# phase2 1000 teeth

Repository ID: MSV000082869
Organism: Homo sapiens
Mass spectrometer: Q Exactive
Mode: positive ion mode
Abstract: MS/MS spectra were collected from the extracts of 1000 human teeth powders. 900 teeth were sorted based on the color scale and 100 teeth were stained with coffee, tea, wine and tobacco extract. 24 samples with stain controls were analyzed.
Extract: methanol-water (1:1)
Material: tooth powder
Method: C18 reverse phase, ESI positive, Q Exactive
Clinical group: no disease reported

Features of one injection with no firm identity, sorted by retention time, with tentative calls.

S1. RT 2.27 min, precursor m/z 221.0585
mz 108.0680; abundance 3 / mz 113.0595; abundance 3 / mz 114.0629; abundance 2 / mz 115.0640; abundance 2 / mz 185.0820; abundance 13; annotation C10H9N4+ / mz 186.0898; abundance 37; annotation C10H10N4+• / mz 221.0587; abundance 100; annotation C10H10ClN4+ precursor
Annotation: Tentative composition C10H10ClN4+. Confidence 0.64.
Chance of each structure for C10H9ClN4 [M+H]+: 4-N-(6-chloropyridazin-3-yl)benzene-1,4-diamine, Nc1ccc(Nc2ccc(Cl)nn2)cc1 12% | Nc1ccc(Nc2nccc(Cl)n2)cc1 (in silico) 3% | not listed 85%

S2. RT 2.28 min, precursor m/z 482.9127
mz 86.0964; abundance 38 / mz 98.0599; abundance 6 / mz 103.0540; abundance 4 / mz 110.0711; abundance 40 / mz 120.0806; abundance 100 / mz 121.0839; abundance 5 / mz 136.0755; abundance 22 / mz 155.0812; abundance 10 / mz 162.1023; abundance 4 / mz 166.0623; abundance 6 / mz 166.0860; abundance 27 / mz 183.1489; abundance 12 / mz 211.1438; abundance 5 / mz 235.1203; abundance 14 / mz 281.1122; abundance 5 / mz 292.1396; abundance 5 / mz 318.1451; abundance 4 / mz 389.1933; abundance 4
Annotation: Fragments with one fitting formula: 155.0812 C7H11N2O2+, 136.0755 C8H10NO+, 120.0806 C8H10N+, 110.0711 C5H8N3+, 98.0599 C5H8NO+, 86.0964 C5H12N+. Possible markers: 136.0755 (tyrosine immonium), 120.0806 (phenylalanine immonium), 110.0711 (histidine immonium). No confident formula. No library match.

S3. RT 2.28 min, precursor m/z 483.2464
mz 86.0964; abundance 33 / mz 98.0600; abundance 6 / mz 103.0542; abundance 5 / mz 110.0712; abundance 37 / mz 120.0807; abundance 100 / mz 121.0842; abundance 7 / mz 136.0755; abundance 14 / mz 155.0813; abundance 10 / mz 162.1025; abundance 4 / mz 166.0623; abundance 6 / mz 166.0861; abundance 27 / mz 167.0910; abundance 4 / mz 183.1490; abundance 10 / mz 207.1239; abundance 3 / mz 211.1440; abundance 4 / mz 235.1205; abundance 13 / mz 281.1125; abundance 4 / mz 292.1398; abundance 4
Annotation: Fragments with one fitting formula: 155.0813 C7H11N2O2+, 136.0755 C8H10NO+, 120.0807 C8H10N+, 110.0712 C5H8N3+, 98.0600 C5H8NO+, 86.0964 C5H12N+. Possible markers: 120.0807 (phenylalanine immonium), 110.0712 (histidine immonium), 86.0964 (leucine or isoleucine immonium). No confident formula. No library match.

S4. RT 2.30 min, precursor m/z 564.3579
mz 86.0964; abundance 39 / mz 87.0441; abundance 8; annotation C4H7O2+ / mz 89.0597; abundance 74; annotation C4H9O2+ / mz 110.0712; abundance 62 / mz 120.0807; abundance 100 / mz 121.0841; abundance 7 / mz 125.0709; abundance 7 / mz 133.0858; abundance 58; annotation C6H13O3+ / mz 136.0756; abundance 30 / mz 155.0813; abundance 16 / mz 166.0862; abundance 19; annotation C9H12NO2+ / mz 177.1123; abundance 16; annotation C8H17O4+ / mz 181.0969; abundance 20 / mz 200.0711; abundance 8; annotation C12H10NO2+ / mz 220.1444; abundance 7 / mz 245.0948; abundance 12; annotation C18H13O+ / mz 294.1809; abundance 17; annotation C17H26O4+• / mz 358.1793; abundance 8
Annotation: Composition C24H54NO13+; not identified further. A better scan would help confirm this. Confidence 0.98.

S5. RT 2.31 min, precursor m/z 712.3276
mz 86.0964; abundance 7; annotation C5H12N+ / mz 136.0755; abundance 100; annotation C8H10NO+ / mz 171.0760; abundance 3 / mz 177.1022; abundance 4 / mz 193.0968; abundance 8; annotation C10H13N2O2+ / mz 197.1283; abundance 5; annotation C10H17N2O2+ / mz 205.0969; abundance 5; annotation C11H13N2O2+ / mz 221.0918; abundance 5; annotation C11H13N2O3+ / mz 223.1074; abundance 12; annotation C11H15N2O3+ / mz 225.1231; abundance 4; annotation C11H17N2O3+ / mz 308.1234; abundance 3 / mz 312.1544; abundance 5; annotation C14H22N3O5+ / mz 429.2129; abundance 9 / mz 447.2233; abundance 6 / mz 457.2076; abundance 7 / mz 475.2184; abundance 7; annotation C23H31N4O7+ / mz 532.2391; abundance 17; annotation C25H34N5O8+
Annotation: C34H46N7O10+; most likely C34H45N7O10 as [M+H]+. No structure assigned. Confidence 0.88.
Chance of each structure for C34H45N7O10 [M+H]+: CC(C)CC(NC(=O)C1CCC(=O)N1)C(=O)NC(CO)C(=O)NC(Cc1ccc(O)cc1)C(=O)NCC(=O)NC(Cc1ccc(O)cc1)C(N)=O (in silico) 11% | CCC(C)C(NC(=O)C1CCC(=O)N1)C(=O)NC(CO)C(=O)NC(Cc1ccc(O)cc1)C(=O)NCC(=O)NC(Cc1ccc(O)cc1)C(N)=O (in silico) 3% | not listed 86%

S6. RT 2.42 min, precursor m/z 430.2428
mz 81.0699; abundance 7; annotation C6H9+ / mz 84.0808; abundance 5; annotation C5H10N+ tetrahydropyridinium (piperidine type) / mz 99.0439; abundance 5; annotation C5H7O2+ / mz 102.0912; abundance 7; annotation C5H12NO+ / mz 115.0388; abundance 10; annotation C5H7O3+ (*C(=O)CCC(=O)OC) / mz 123.1166; abundance 22; annotation C9H15+ / mz 159.0650; abundance 25; annotation C7H11O4+ (*CCOC(=O)CCC(=O)OC) / mz 176.0915; abundance 4; annotation C7H14NO4+ / mz 216.1229; abundance 100; annotation C10H18NO4+ / mz 242.1384; abundance 4 / mz 430.2430; abundance 34; annotation C21H36NO8+ precursor
Annotation: [M+H]+ of C21H35NO8, probably COC(=O)CCC(=O)OCCN1C(C)(C)CC(OC(=O)CCC(=O)OC)CC1(C)C. Class: Carboxylic acids and derivatives. Confidence 0.78.
Chance of each structure for C21H35NO8 [M+H]+: COC(=O)CCC(=O)OCCN1C(C)(C)CC(OC(=O)CCC(=O)OC)CC1(C)C 78% | not listed 22%

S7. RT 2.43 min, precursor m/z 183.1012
mz 90.9476; abundance 5 / mz 95.0490; abundance 100; annotation C6H7O+ / mz 113.9636; abundance 26 / mz 131.9741; abundance 14 / mz 141.9585; abundance 8 / mz 159.9690; abundance 9 / mz 183.1026; abundance 4; annotation C10H15O3+ precursor
Annotation: Tentative composition C10H15O3+. Possibly formed in the source. Confidence 0.79.

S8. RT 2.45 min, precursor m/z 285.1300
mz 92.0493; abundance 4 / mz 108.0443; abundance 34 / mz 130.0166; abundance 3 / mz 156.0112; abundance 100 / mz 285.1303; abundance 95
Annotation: Tentative composition C12H22NaO6+. Another ion of the same compound would help confirm this. Some main peaks are unassigned, so the spectrum may be mixed.

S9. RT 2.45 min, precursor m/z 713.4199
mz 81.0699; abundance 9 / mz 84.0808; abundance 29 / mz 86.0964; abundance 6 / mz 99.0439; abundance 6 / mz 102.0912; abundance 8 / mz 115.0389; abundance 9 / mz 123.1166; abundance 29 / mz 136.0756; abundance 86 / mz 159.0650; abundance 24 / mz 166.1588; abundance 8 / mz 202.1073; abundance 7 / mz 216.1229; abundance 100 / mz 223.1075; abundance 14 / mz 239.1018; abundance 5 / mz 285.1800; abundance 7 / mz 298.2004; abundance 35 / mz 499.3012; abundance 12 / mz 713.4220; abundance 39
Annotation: Fragments with one fitting formula: 166.1588 C11H20N+, 136.0756 C8H10NO+, 123.1166 C9H15+, 115.0389 C5H7O3+, 102.0912 C5H12NO+, 99.0439 C5H7O2+, 86.0964 C5H12N+, 84.0808 C5H10N+, 81.0699 C6H9+. Possible markers: 136.0756 (tyrosine immonium), 84.0808 (lysine or pipecolate immonium). Tentative formulas, best first: C36H61N2O12+ 0.28. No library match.

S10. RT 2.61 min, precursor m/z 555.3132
mz 86.0964; abundance 100; annotation C5H12N+ / mz 132.1020; abundance 5; annotation C6H14NO2+ / mz 143.1176; abundance 6; annotation C7H15N2O+ / mz 157.1336; abundance 4 / mz 171.1124; abundance 4; annotation C8H15N2O2+ / mz 183.0762; abundance 7; annotation C8H11N2O3+ / mz 189.1230; abundance 7; annotation C8H17N2O3+ / mz 226.1189; abundance 3 / mz 254.1128; abundance 4; annotation C11H16N3O4+ / mz 296.1593; abundance 5; annotation C14H22N3O4+ / mz 302.2062; abundance 6; annotation C14H28N3O4+ / mz 339.2025; abundance 14 / mz 353.1828; abundance 4 / mz 367.1976; abundance 9; annotation C17H27N4O5+ / mz 424.2188; abundance 11; annotation C19H30N5O6+
Annotation: C25H43N6O8+; most likely C25H42N6O8 as [M+H]+. No structure assigned. Confidence 0.74.

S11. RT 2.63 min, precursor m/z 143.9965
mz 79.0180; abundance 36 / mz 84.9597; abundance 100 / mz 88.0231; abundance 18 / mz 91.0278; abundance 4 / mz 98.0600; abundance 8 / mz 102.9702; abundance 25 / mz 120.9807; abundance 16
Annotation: Probably not a sample metabolite as such: calcium adduct ion, CaC3H6NO3+. Confidence 0.58.

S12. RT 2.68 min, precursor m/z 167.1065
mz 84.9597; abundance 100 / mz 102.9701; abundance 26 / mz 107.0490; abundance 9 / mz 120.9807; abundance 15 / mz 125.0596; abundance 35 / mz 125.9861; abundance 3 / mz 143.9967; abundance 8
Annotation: Tentative composition C10H15O2+. Some main peaks are unassigned, so the spectrum may be mixed.

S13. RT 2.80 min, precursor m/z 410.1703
mz 91.0542; abundance 7; annotation C7H7+ / mz 120.0807; abundance 100; annotation C8H10N+ / mz 130.0650; abundance 12; annotation C9H8N+ / mz 157.0758; abundance 6; annotation C10H9N2+ / mz 158.0598; abundance 3 / mz 166.0862; abundance 36; annotation C9H12NO2+ / mz 175.0864; abundance 18; annotation C10H11N2O+ / mz 203.0812; abundance 49; annotation C11H11N2O2+ / mz 245.0917; abundance 69; annotation C13H13N2O3+
Annotation: C22H24N3O5+; most likely C22H23N3O5 as [M+H]+. No structure assigned. Class: Carboxylic acids and derivatives. Confidence 0.81.
Chance of each structure for C22H23N3O5 [M+H]+: O=C(CC1NC(=O)C(Cc2ccccc2)NC1=O)NC(Cc1ccccc1)C(=O)O (in silico) 17% | not listed 83%

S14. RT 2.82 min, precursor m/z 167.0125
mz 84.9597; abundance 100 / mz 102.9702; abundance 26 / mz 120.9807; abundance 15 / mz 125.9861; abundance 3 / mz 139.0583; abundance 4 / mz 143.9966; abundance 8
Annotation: Likely inorganic or metal-containing ion. Confidence 0.80.

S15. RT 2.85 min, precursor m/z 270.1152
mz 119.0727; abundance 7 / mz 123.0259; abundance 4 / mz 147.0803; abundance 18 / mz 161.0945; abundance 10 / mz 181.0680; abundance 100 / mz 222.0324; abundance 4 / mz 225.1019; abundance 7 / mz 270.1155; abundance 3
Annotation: Tentative formulas, best first: C13H20NO3S+ 0.52. If right, neutral C13H19NO3S, [M+H]+. If C13H20NO3S+: assigned ions: 181.0680 C10H13OS+, 147.0803 C10H11O+. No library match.

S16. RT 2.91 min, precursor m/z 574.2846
mz 81.0700; abundance 14; annotation C6H9+ / mz 84.0808; abundance 12; annotation C5H10N+ / mz 86.0964; abundance 20; annotation C5H12N+ / mz 99.0439; abundance 20; annotation C5H7O2+ / mz 102.0911; abundance 13; annotation C5H12NO+ / mz 115.0388; abundance 14; annotation C5H7O3+ / mz 120.0805; abundance 13; annotation C8H10N+ / mz 123.1165; abundance 41; annotation C9H15+ / mz 145.0501; abundance 4 / mz 159.0652; abundance 100; annotation C7H11O4+ / mz 213.8774; abundance 3 / mz 216.1230; abundance 99; annotation C10H18NO4+ / mz 242.1398; abundance 5 / mz 360.1652; abundance 76; annotation C16H26NO8+ / mz 367.1463; abundance 3 / mz 435.2831; abundance 3 / mz 556.7780; abundance 4 / mz 574.2855; abundance 77; annotation C27H44NO12+ precursor
Annotation: Tentative composition C27H44NO12+. Confidence 0.78.

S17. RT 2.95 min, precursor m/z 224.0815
mz 179.0600; abundance 23; annotation C12H7N2+ / mz 197.0705; abundance 3 / mz 207.0550; abundance 100; annotation C13H7N2O+ / mz 224.0816; abundance 43; annotation C13H10N3O+ precursor
Annotation: [M+H]+ of C13H9N3O, probably phenazine-1-carboxamide, NC(=O)c1cccc2nc3ccccc3nc12. Class: Diazanaphthalenes. Confidence 0.86.
Chance of each structure for C13H9N3O [M+H]+: phenazine-1-carboxamide, NC(=O)c1cccc2nc3ccccc3nc12 86% | not listed 14%

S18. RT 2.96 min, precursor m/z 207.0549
mz 179.0602; abundance 100; annotation C12H7N2+ / mz 197.0707; abundance 34 / mz 207.0548; abundance 12; annotation C13H7N2O+ precursor
Annotation: [M+H-H2O]+ of C13H8N2O2, probably phenazine-1-carboxylic acid, O=C(O)c1cccc2nc3ccccc3nc12. Confidence 0.87.
Chance of each structure for C13H8N2O2 [M+H-H2O]+: phenazine-1-carboxylic acid, O=C(O)c1cccc2nc3ccccc3nc12 87% | not listed 13%

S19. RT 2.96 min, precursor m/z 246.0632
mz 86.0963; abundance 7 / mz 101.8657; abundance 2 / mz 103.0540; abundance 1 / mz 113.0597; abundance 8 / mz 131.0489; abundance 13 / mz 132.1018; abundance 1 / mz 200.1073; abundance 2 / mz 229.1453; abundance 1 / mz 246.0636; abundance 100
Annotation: Composition C13H9N3NaO+; not identified further. Another ion of the same compound would help confirm this.

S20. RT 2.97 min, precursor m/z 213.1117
mz 81.0701; abundance 8; annotation C6H9+ / mz 83.0856; abundance 9; annotation C6H11+ / mz 85.0283; abundance 8; annotation C4H5O2+ / mz 88.0756; abundance 39 / mz 93.0697; abundance 7; annotation C7H9+ / mz 95.0855; abundance 18; annotation C7H11+ / mz 97.0648; abundance 9; annotation C6H9O+ / mz 107.0854; abundance 15; annotation C8H11+ / mz 109.1010; abundance 24; annotation C8H13+ / mz 111.0804; abundance 100; annotation C7H11O+ / mz 139.0752; abundance 66; annotation C8H11O2+ / mz 149.1324; abundance 8 / mz 150.1354; abundance 41 / mz 153.0909; abundance 93; annotation C9H13O2+ / mz 155.0696; abundance 7; annotation C8H11O3+ / mz 168.1467; abundance 43 / mz 181.0858; abundance 91; annotation C10H13O3+ / mz 213.1138; abundance 34; annotation C11H17O4+ precursor
Annotation: C11H17O4+; most likely C11H16O4 as [M+H]+. No structure assigned. Confidence 0.82.

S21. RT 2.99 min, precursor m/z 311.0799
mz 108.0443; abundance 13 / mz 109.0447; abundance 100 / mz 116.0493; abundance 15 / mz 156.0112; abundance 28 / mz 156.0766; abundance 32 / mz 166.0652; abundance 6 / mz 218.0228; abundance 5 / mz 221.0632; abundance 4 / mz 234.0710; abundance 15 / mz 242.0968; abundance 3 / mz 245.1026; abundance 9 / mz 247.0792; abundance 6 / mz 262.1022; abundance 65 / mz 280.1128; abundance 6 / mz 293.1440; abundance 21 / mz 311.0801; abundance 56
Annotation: Composition C12H15N4O4S+; not identified further.

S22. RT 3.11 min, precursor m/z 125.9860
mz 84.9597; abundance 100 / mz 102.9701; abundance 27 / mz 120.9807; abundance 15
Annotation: Probably not a sample metabolite as such: calcium adduct ion, CaC3H4NO2+. Confidence 0.65.

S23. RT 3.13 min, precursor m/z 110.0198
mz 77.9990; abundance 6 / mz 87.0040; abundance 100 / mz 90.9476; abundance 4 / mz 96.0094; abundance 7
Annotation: Probably not a sample metabolite as such: magnesium adduct ion, MgC2H4N3O+. Confidence 0.92.

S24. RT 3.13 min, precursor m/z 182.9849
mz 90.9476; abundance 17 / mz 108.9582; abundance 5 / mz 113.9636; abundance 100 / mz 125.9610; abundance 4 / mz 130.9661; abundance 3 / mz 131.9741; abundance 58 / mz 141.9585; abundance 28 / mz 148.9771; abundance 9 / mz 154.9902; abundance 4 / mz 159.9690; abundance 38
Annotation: Likely inorganic or metal-containing ion. Confidence 0.80.

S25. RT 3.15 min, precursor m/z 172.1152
mz 89.0709; abundance 4 / mz 109.1012; abundance 13; annotation C8H13+ / mz 116.0527; abundance 100; annotation C5H10NS+ / mz 125.9610; abundance 4 / mz 130.0610; abundance 5 / mz 130.0863; abundance 6 / mz 130.9664; abundance 8 / mz 148.9768; abundance 29 / mz 172.1150; abundance 6; annotation C9H18NS+ precursor
Annotation: Composition C9H18NS+; not identified further. A better scan would help confirm this. Confidence 0.96.
Chance of each structure for C9H17NS [M+H]+: CC1=NC(CC(C)C)SC1C 8% | CCC(C)CCCCN=C=S (in silico) 3% | not listed 89%
